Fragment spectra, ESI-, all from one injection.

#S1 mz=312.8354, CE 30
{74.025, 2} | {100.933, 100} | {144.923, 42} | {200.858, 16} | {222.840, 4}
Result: Likely inorganic or metal-containing ion. Eluted at 6.5 min.

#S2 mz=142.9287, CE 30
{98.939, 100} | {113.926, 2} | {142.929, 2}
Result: Likely inorganic or metal-containing ion. A better scan would help confirm this. Eluted at 6.3 min.

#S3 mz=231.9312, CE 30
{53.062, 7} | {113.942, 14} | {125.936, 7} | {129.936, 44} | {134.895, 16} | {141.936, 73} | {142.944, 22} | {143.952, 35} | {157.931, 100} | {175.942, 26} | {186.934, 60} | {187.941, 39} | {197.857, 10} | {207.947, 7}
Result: Likely inorganic or metal-containing ion. Eluted at 6.4 min.

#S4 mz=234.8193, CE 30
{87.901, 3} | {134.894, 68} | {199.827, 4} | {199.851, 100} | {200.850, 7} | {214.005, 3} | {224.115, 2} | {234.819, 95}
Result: Likely inorganic or metal-containing ion. Eluted at 6.4 min.

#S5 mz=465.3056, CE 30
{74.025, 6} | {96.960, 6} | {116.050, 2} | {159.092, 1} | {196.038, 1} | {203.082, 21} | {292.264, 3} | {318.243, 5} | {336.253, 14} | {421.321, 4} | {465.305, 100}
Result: Best ion formula, uncertain: C27H45O4S-. Eluted at 6.4 min.

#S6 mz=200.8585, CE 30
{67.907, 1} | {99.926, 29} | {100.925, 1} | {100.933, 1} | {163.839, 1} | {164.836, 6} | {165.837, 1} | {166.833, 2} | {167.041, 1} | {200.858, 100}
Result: Likely inorganic or metal-containing ion. Eluted at 6.3 min.

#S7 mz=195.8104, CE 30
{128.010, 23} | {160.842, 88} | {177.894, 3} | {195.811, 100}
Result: Likely inorganic or metal-containing ion. A better scan would help confirm this. Eluted at 6.4 min.

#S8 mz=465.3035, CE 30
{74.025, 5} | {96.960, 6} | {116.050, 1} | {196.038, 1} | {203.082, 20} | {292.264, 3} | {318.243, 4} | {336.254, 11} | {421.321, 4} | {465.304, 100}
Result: Best ion formula, uncertain: C27H45O4S-. Eluted at 6.4 min.

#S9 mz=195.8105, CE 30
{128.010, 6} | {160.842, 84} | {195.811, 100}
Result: Likely inorganic or metal-containing ion. A better scan would help confirm this. Eluted at 6.3 min.

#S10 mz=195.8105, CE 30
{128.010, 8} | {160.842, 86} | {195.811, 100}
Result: Likely inorganic or metal-containing ion. A better scan would help confirm this. Eluted at 6.4 min.

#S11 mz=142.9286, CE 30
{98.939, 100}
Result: Likely inorganic or metal-containing ion. A better scan would help confirm this. Eluted at 6.4 min.

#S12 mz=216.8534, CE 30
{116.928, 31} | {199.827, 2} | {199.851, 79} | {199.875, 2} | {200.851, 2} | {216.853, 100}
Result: Likely inorganic or metal-containing ion. Eluted at 6.4 min.

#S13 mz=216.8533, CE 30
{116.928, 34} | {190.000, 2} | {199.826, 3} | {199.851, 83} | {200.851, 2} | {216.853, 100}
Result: Likely inorganic or metal-containing ion. Eluted at 6.4 min.

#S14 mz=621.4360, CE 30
{71.014, 42} "C3H3O2-" | {89.024, 100} "C3H5O3-" | {100.934, 21} | {101.024, 40} "C4H5O3-" | {113.025, 94} "C5H5O3-" | {116.928, 64} | {119.035, 43} "C4H7O4-" | {171.103, 42} "C9H15O3-" | {175.023, 25} | {445.374, 21} | {486.811, 23} | {581.237, 25} | {585.403, 28} | {603.409, 53}
Result: Best ion formula, uncertain: C36H61O8-. Eluted at 6.4 min.

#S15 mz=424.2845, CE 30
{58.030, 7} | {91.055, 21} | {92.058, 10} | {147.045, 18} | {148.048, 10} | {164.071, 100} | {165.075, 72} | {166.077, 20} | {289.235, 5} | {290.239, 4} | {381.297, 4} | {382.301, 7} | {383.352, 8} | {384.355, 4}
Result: Unassigned. Eluted at 6.3 min.

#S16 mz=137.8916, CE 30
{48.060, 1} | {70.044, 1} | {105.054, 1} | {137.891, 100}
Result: Likely inorganic or metal-containing ion. A better scan would help confirm this. Eluted at 6.3 min.

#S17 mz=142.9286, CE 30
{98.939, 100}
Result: Likely inorganic or metal-containing ion. Eluted at 6.5 min.

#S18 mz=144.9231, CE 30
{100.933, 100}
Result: Likely inorganic or metal-containing ion. A better scan would help confirm this. Eluted at 6.3 min.

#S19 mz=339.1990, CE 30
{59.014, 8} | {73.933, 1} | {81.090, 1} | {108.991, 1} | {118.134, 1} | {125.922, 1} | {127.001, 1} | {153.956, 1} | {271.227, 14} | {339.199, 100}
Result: Ranked ion formulas (unconfirmed): C19H31O3S- (53% of fragment height). Eluted at 6.3 min.

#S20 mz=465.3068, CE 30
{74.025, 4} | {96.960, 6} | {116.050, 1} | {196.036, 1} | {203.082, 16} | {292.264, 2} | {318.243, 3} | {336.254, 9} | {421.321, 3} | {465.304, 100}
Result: No annotation. Eluted at 6.4 min.

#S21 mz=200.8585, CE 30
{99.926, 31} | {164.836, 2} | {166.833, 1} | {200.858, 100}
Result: Likely inorganic or metal-containing ion. Eluted at 6.5 min.

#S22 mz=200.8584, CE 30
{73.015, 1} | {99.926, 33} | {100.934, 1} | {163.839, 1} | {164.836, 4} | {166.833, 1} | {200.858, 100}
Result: Likely inorganic or metal-containing ion. Eluted at 6.4 min.

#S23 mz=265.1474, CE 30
{96.960, 9} "HO4S-" | {98.124, 1} | {116.928, 7} | {265.147, 100} "C12H25O4S- precursor"
Result: Best ion formula, uncertain: C12H25O4S-. Eluted at 6.4 min.
Chance of each structure for C12H26O4S [M-H]-: Dodecyl sulfate, CCCCCCCCCCCCOS(=O)(=O)O, p=0.30; something else, p=0.70

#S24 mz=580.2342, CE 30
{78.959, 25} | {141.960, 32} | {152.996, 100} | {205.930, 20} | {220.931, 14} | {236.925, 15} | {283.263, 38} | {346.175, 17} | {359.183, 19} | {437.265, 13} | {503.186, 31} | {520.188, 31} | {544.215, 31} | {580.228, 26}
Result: Ranked ion formulas (unconfirmed): C25H43NO10PS- (71% of fragment height). Eluted at 6.3 min.

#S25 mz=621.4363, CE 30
{75.009, 21} "C2H3O3-" | {85.029, 25} "C4H5O2-" | {99.009, 13} "C4H3O3-" | {100.934, 34} | {103.003, 15} "C3H3O4-" | {113.024, 100} "C5H5O3-" | {114.028, 11} | {116.929, 19} | {117.020, 12} "C4H5O4-" | {144.924, 16} | {163.076, 19} "C10H11O2-" | {175.025, 31} "C6H7O6-" | {446.371, 33} | {604.403, 18}
Result: C36H61O8-; most likely C36H62O8 as [M-H]-. No structure assigned. Eluted at 6.4 min.

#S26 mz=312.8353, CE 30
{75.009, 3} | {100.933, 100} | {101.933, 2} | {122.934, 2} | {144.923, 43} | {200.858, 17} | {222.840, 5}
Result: Likely inorganic or metal-containing ion. Eluted at 6.3 min.

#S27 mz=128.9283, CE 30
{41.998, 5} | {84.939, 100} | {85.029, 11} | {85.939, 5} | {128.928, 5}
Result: Likely inorganic or metal-containing ion. Eluted at 6.4 min.

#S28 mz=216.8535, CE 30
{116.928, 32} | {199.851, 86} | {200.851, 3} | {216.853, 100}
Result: Likely inorganic or metal-containing ion. Eluted at 6.3 min.

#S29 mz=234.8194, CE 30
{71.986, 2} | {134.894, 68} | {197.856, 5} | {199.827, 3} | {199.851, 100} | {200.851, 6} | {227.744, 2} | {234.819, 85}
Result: Likely inorganic or metal-containing ion. A better scan would help confirm this. Eluted at 6.3 min.

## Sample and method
Organism or sample type: Mus musculus
Acquired on: Thermo Orbitrap Exploris 120
Study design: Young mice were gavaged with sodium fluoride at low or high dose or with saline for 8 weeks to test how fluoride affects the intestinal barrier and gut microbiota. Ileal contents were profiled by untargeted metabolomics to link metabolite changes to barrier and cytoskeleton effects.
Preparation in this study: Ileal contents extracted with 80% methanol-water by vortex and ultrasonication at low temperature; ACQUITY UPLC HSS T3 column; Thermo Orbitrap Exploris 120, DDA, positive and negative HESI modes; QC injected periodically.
Time: 8 weeks
Dose: 24 mg/kg
Strain: C57BL/6J
Treatment: sodium fluoride (gavage)
Extract: 80% methanol-water
Material: ileal contents
Title: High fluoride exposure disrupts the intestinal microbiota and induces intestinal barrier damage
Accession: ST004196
